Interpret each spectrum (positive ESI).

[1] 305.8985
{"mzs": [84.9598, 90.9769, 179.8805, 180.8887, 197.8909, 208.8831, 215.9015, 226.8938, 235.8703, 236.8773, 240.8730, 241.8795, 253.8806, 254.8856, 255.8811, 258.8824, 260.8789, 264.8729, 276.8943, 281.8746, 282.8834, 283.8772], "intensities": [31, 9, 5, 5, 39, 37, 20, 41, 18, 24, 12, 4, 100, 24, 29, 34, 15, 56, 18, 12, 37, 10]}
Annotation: Likely inorganic or metal-containing ion. It comes off at 468 s.

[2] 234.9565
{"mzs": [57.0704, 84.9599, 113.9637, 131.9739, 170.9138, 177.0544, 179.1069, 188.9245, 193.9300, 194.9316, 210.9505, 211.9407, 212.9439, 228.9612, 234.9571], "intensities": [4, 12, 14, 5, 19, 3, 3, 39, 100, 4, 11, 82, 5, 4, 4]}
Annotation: Likely inorganic or metal-containing ion. It comes off at 468 s.

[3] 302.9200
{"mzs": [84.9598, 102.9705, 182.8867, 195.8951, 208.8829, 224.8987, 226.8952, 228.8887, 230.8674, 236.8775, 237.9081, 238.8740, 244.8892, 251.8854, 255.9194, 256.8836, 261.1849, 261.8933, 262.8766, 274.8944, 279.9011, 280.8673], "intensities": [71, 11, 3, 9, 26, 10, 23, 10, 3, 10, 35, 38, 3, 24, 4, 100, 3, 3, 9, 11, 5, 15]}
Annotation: Likely inorganic or metal-containing ion. It comes off at 469 s.

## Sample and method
Sample origin: Mus musculus
MS platform: Q Exactive
Preparation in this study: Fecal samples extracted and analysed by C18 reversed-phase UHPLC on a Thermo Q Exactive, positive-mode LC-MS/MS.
Treatment: sleep disruption
Latitude and longitude as deposited: 42.06 N, 87.67 W
Time: before sleep disruption
Medium: high-fat diet
Method: C18 RP UHPLC, Q Exactive, positive mode
Strain: C57BL/6N
Material: feces
Study: ONR MouseStudy
Accession: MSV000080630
